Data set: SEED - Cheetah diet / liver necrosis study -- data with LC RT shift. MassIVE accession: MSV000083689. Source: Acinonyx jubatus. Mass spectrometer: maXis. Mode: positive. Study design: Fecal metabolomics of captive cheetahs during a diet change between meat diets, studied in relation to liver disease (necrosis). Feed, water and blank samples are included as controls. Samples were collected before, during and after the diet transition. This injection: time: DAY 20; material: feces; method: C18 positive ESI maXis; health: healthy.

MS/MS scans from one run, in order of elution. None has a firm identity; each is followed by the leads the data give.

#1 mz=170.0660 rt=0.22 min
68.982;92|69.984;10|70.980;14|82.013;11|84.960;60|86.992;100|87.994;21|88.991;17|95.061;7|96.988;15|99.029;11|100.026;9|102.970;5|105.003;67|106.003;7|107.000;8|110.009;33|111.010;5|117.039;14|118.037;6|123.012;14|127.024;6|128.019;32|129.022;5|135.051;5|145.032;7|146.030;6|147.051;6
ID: Precursor loses C3H6 to 128.019.

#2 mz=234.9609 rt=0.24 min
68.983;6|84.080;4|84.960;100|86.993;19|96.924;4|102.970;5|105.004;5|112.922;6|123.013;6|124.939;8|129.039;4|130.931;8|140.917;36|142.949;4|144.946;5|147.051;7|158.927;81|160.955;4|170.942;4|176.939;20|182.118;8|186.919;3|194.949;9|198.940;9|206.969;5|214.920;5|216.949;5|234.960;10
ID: Reads as inorganic or metal-containing ion. Confidence 0.80.

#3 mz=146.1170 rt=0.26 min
60.082;2|84.045;3|84.081;13 [C5H10N+ (C2H6O2 lost)]|84.959;9|86.096;22 [C5H12N+ (C2H4O2 lost)]|87.044;100 [C4H7O2+ (C3H9N lost)]|88.046;3|113.028;6|144.047;2|144.101;14|146.117;37 [precursor]
ID: Tentatively Acetylcholine, CC(=O)OCC[N+](C)(C)C (C7H16NO2, [M]+). Confidence 0.57.
Chance of each structure for C7H16NO2 [M]+: Acetylcholine, CC(=O)OCC[N+](C)(C)C (0.57); Deoxycarnitine, C[N+](C)(C)CCCC(=O)O (0.09); something else (0.34)

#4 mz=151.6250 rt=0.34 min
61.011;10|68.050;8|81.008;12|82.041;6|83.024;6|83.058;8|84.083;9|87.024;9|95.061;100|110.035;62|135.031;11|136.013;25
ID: No annotation.

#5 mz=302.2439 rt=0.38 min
70.067;9|84.081;6 [C5H10N+]|84.960;11|110.096;6 [C7H12N+]|121.064;11 [C8H9O+]|130.087;5|135.031;5|150.982;7|152.070;8 [C8H10NO2+]|184.095;14|197.169;6|199.068;7|199.144;26 [C10H19N2O2+]|205.012;8|215.177;14|243.169;100 [C12H23N2O3+ (C3H9N lost)]|244.175;13
ID: Ion formula probably C15H32N3O3+. A better scan would help confirm this. Confidence 0.67.

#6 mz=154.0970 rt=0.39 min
68.048;7|80.025;3|81.010;2|82.041;4|83.061;6 [C4H7N2+ (C3H5NO lost)]|93.008;2|95.060;100 [C5H7N2+ (C2H5NO lost)]|96.063;4|110.035;29 [C4H4N3O+ (C3H8 lost)]|112.087;5 [C5H10N3+ (C2H2O lost)]|135.030;8|136.013;10|137.019;2
ID: [M+H]+ of C7H11N3O; a weak lead is N-Acetylhistamine, CC(=O)NCCc1c[nH]cn1 or something close to it. Confidence 0.56.
Chance of each structure for C7H11N3O [M+H]+: N-Acetylhistamine, CC(=O)NCCc1c[nH]cn1 (0.47); something else (0.53)

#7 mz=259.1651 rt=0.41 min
84.081;29 [C5H10N+]|86.097;4|112.078;4|114.065;6|129.101;4 [C6H13N2O+]|130.087;7|138.129;7|140.070;4 [C7H10NO2+]|147.113;6|150.129;14|152.144;23|158.971;8|163.086;4|167.152;13|168.138;100 [C10H18NO+ (C2H5NO3 lost)]|168.990;5|169.169;14 [C10H21N2+ (C2H2O4 lost)]|186.997;5|189.016;5|213.159;74 [C11H21N2O2+ (CH2O2 lost)]|214.143;36 [C11H20NO3+ (CH3NO lost)]|215.143;6|215.168;5|259.166;28 [precursor]
ID: C12H23N2O4+; most likely C12H22N2O4 as [M+H]+. No structure assigned. A better scan would help confirm this. Confidence 0.82.

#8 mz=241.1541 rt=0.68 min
84.078;6|91.051;4|124.087;5|128.108;11 [C7H14NO+]|136.078;6|141.957;5|144.101;5 [C7H14NO2+ (C5H7NO lost)]|165.056;5|183.111;4 [C9H15N2O2+ (C3H6O lost)]|196.097;21 [C10H14NO3+ (C2H7N lost)]|241.154;100 [precursor]
ID: C12H21N2O3+; most likely C12H20N2O3 as [M+H]+. No structure assigned. A better scan would help confirm this. Confidence 0.83.

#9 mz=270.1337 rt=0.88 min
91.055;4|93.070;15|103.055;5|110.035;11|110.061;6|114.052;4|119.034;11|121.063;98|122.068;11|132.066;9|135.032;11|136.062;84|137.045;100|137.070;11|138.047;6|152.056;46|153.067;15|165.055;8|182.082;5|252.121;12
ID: Composition C13H20NO5+; not identified further. A better scan would help confirm this.

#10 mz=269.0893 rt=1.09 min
110.033;3|119.035;3|120.080;7 [C8H10N+]|121.068;4|135.030;13 [C5H3N4O+]|137.045;100 [C5H5N4O+]|138.046;8|142.970;2|152.056;22|153.041;3
ID: Likely Inosine, O=c1nc[nH]c2c1ncn2C1OC(CO)C(O)C1O (C10H12N4O5, [M+H]+). Confidence 0.79.
Chance of each structure for C10H12N4O5 [M+H]+: Inosine, O=c1nc[nH]c2c1ncn2C1OC(CO)C(O)C1O (0.79); Allopurinol riboside, OCC1OC(n2ncc3c(O)ncnc32)C(O)C1O (0.04); something else (0.17)

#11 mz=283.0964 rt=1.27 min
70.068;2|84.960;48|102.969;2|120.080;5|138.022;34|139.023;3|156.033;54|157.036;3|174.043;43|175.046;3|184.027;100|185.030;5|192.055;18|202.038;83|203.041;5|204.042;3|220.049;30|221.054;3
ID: Probably not a sample metabolite as such: calcium adduct ion, CaC11H19N2O4+. Confidence 0.78.

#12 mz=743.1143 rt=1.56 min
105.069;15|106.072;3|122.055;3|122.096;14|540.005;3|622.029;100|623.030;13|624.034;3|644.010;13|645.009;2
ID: Small ions: 122.096 C8H12N+, 105.069 C8H9+.

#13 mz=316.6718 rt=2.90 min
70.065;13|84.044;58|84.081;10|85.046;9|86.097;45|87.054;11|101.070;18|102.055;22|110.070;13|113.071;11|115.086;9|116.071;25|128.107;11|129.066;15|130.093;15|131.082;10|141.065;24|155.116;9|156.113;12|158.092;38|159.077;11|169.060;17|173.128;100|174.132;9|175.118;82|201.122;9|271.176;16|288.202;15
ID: Small ions: 116.071 C5H10NO2+, 115.086 C5H11N2O+, 113.071 C5H9N2O+, 102.055 C4H8NO2+, 101.070 C4H9N2O+, 87.054 C3H7N2O+, 86.097 C5H12N+, 84.081 C5H10N+, 84.044 C4H6NO+, 70.065 C4H8N+. Often a marker: 86.097 (leucine or isoleucine immonium), 84.044 (glutamate or glutamine fragment); isomers are possible.

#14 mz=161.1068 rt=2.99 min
91.054;5 [C7H7+ (C3H6N2 lost)]|103.054;5 [C8H7+ (C2H6N2 lost)]|115.054;24 [C9H7+ (CH6N2 lost)]|116.057;4|117.068;25|118.070;3|127.054;6|128.052;4|142.065;3|143.072;50 [C10H9N+•]|144.080;100 [C10H10N+ (NH3 lost)]|145.083;10|155.060;7
ID: Likely Tryptamine, NCCc1c[nH]c2ccccc12 (C10H12N2, [M+H]+). Class: Indoles and derivatives. Confidence 0.83.
Chance of each structure for C10H12N2 [M+H]+: Tryptamine, NCCc1c[nH]c2ccccc12 (0.83); something else (0.17)

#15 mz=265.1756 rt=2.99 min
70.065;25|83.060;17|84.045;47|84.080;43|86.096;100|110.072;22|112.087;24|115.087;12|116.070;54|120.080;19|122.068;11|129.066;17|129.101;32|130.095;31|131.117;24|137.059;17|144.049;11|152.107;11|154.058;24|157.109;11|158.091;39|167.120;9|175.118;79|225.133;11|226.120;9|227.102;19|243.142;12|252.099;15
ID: Small ions: 116.070 C5H10NO2+, 115.087 C5H11N2O+, 86.096 C5H12N+, 84.080 C5H10N+, 70.065 C4H8N+. Often a marker: 86.096 (leucine or isoleucine immonium), 84.080 (lysine or pipecolate immonium), 70.065 (proline immonium); isomers are possible.

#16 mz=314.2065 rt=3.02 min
70.064;11 [C4H8N+]|72.081;7 [C4H10N+]|84.079;11|86.096;27 [C5H12N+]|93.044;5 [C5H5N2+]|95.058;9|110.071;100 [C5H8N3+]|112.087;9 [C5H10N3+]|116.071;17 [C5H10NO2+]|120.081;6 [C8H10N+]|129.102;20 [C6H13N2O+]|136.075;12 [C8H10NO+]|141.102;7 [C7H13N2O+]|147.113;10 [C6H15N2O2+]|156.076;24 [C6H10N3O2+]|157.133;11 [C8H17N2O+]|158.092;13 [C6H12N3O2+]|169.096;7|170.062;6|175.118;21|176.122;6|181.095;6|183.053;7|186.124;5|203.104;6|229.128;7|268.202;29 [C14H26N3O2+ (CH2O2 lost)]|314.206;23 [precursor]
ID: Ion formula probably C15H28N3O4+. This ion alone may not settle the call. Confidence 0.85.

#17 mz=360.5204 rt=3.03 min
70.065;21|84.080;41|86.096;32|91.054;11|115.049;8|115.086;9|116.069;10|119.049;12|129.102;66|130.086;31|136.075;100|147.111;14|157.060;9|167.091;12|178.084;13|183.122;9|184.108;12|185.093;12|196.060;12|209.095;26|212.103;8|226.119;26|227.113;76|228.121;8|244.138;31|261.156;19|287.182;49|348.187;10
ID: Small ions: 157.060 C6H9N2O3+, 147.111 C6H15N2O2+, 115.086 C5H11N2O+, 115.049 C4H7N2O2+, 91.054 C7H7+, 86.096 C5H12N+, 84.080 C5H10N+, 70.065 C4H8N+. Often a marker: 86.096 (leucine or isoleucine immonium), 84.080 (lysine or pipecolate immonium), 70.065 (proline immonium); isomers are possible.

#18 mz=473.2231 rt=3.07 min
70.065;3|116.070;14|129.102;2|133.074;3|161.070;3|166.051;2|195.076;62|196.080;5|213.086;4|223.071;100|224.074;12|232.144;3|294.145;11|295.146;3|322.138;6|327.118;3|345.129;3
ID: Formula candidates: C20H33N4O9+, score 0.08. Small ions: 116.070 C5H10NO2+.

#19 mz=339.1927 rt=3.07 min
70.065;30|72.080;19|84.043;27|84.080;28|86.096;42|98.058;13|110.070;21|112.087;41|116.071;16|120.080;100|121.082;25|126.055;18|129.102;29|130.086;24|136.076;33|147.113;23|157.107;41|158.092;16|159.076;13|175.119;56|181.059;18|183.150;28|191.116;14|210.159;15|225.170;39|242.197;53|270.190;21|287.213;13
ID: Small ions: 159.076 C6H11N2O3+, 157.107 C6H13N4O+, 136.076 C8H10NO+, 130.086 C6H12NO2+, 129.102 C6H13N2O+, 120.080 C8H10N+, 116.071 C5H10NO2+, 86.096 C5H12N+, 84.080 C5H10N+, 84.043 C4H6NO+, 72.080 C4H10N+, 70.065 C4H8N+. Often a marker: 136.076 (tyrosine immonium), 120.080 (phenylalanine immonium), 86.096 (leucine or isoleucine immonium); isomers are possible.
